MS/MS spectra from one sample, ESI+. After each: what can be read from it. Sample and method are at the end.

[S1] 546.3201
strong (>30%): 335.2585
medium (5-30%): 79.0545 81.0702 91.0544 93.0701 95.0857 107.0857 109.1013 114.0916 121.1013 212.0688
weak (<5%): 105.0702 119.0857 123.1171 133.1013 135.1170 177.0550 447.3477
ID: C27H49NO8P+; most likely C27H48NO8P as [M+H]+. No structure assigned. Likely class: Glycerophospholipids. Retention 11.7 min.
Chance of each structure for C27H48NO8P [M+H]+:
- CCC=CCC=CCC=CCCCCCCCC(=O)OCC(O)COP(=O)(O)OCCNC(=O)CCC, p=30%
- none of these, p=70%

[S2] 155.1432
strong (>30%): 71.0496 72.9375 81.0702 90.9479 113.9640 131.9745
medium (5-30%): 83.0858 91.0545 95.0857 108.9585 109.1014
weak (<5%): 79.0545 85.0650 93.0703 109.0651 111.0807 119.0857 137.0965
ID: Mass differences fit C2H6O to 109.1014. C10H19O+; most likely C10H18O as [M+H]+. No structure assigned. Much of the strong signal is not assigned to this ion. Retention 11.7 min.

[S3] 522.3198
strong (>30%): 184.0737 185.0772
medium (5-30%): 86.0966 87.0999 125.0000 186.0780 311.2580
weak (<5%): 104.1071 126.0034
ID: C25H49NO8P+; most likely C25H48NO8P as [M+H]+. No structure assigned. Likely class: Glycerophospholipids. Retention 12.0 min.

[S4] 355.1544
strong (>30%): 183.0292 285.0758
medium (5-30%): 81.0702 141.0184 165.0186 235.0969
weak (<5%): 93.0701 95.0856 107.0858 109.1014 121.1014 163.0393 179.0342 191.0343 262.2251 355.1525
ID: [M+H]+ of C21H22O5; a weak lead is CC(C)=CCCc1c(O)cc(O)c2c1OC(c1ccc(O)cc1)CC2=O or something close to it. Likely class: Flavonoids. Retention 12.0 min.
Chance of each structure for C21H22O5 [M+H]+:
- CC(C)=CCCc1c(O)cc(O)c2c1OC(c1ccc(O)cc1)CC2=O, p=26%
- CC(C)=CCCc1c(O)cc2c(c1O)C(=O)CC(c1ccc(O)cc1)O2 (in silico), p=3%
- none of these, p=71%

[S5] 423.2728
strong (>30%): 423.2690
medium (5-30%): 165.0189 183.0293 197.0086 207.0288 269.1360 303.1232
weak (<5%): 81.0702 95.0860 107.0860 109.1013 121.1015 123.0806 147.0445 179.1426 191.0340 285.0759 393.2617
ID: Mass differences fit CH2O to 393.2617. Fragments with one fitting formula: 123.0806 C8H11O+, 121.1015 C9H13+, 109.1013 C8H13+, 107.0860 C8H11+, 95.0860 C7H11+, 81.0702 C6H9+. Formula: undetermined. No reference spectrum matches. Retention 12.1 min.

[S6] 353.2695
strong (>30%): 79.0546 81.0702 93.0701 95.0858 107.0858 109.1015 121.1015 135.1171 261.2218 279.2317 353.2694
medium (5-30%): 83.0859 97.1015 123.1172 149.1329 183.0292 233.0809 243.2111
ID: Tentatively the lipid MG 18:3 (C21H36O4, [M+H]+). Retention 12.2 min.

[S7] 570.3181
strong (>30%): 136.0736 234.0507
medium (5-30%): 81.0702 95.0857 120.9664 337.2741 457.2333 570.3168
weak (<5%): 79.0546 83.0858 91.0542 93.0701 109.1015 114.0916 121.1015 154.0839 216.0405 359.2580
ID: [M+Na]+ of C27H50NO8P; a weak lead is CCCCCC=CCC=CCCCCCCCC(=O)OCC(O)COP(=O)(O)OCCNC(=O)CCC or something close to it. Likely class: Glycerophospholipids. Retention 12.3 min.
Chance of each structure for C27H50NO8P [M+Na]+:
- CCCCCC=CCC=CCCCCCCCC(=O)OCC(O)COP(=O)(O)OCCNC(=O)CCC, p=53%
- none of these, p=47%

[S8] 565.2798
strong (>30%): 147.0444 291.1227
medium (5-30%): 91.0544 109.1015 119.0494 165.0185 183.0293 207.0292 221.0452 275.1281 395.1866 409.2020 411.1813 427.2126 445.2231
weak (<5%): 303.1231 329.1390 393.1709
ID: C33H41O8+; most likely C33H40O8 as [M+H]+. No structure assigned. Retention 12.3 min.

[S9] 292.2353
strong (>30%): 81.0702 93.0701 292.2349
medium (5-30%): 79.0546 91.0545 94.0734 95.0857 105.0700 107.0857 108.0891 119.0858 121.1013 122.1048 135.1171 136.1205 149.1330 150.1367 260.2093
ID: Mass differences fit CH4O to 260.2093. Composition C19H31O2+; not identified further. The selected precursor is its M+1 isotope peak. Retention 12.5 min.

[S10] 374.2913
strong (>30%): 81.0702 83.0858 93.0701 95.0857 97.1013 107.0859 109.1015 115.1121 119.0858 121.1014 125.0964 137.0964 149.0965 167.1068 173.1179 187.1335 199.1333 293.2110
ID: C20H40NO5+; most likely C20H36O5 as [M+NH4]+. No structure assigned. Retention 12.8 min.

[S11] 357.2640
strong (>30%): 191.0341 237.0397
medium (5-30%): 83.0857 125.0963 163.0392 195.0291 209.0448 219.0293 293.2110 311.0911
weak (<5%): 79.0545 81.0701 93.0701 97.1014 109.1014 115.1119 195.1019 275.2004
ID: Tentative composition C20H37O5+. Retention 12.9 min.

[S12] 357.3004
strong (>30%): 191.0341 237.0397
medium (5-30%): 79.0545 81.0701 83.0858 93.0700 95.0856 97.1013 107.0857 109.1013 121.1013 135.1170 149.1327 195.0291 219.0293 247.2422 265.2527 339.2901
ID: Mass differences fit H2O to 339.2901. Composition C21H41O4+; not identified further. Likely class: Glycerolipids. Retention 13.0 min.

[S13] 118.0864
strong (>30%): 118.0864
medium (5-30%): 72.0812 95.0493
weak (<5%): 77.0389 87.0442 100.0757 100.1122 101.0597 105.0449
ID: Mass differences fit CH5N to 87.0442, CH2O2 to 72.0812. Composition C5H12NO2+; not identified further. Retention 13.6 min.

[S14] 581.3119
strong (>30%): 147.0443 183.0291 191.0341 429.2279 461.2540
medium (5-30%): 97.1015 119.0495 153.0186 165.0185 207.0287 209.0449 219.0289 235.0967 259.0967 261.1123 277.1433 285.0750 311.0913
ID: Tentative composition C34H45O8+. Retention 13.6 min.

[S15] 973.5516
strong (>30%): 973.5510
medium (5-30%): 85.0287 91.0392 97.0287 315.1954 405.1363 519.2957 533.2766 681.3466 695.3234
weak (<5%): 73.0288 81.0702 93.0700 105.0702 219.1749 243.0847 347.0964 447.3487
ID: Fragments with one fitting formula: 105.0702 C8H9+, 97.0287 C5H5O2+, 93.0700 C7H9+, 91.0392 C3H7O3+, 85.0287 C4H5O2+, 81.0702 C6H9+, 73.0288 C3H5O2+. Formula: undetermined. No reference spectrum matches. Retention 14.2 min.

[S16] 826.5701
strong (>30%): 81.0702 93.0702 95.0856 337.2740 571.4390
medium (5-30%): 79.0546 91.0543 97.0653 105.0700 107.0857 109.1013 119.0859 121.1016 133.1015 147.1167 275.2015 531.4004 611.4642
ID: Fragments with one fitting formula: 133.1015 C10H13+, 121.1016 C9H13+, 107.0857 C8H11+, 95.0856 C7H11+, 93.0702 C7H9+, 91.0543 C7H7+, 81.0702 C6H9+, 79.0546 C6H7+. Formula: undetermined. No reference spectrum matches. Retention 14.4 min.

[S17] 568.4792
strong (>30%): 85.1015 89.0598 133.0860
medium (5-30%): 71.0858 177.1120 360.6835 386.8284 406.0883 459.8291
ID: [M+NH4]+ of C30H62O8; a weak lead is CCCCCCCCCCCCCCCCOCCOCCOCCOCCOCCOCCOCCO or something close to it. Likely class: Organooxygen compounds. Retention 15.1 min.
Chance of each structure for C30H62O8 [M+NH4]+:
- CCCCCCCCCCCCCCCCOCCOCCOCCOCCOCCOCCOCCO, p=66%
- none of these, p=34%

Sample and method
Sample origin: Solanum lycopersicum
Acquired on: Q Exactive
Sample: method: Scherzo column, positive ESI, Q Exactive; material: Core; extract: methanol-water (1:1)
Project: Tomato Endophyte Positive Mode
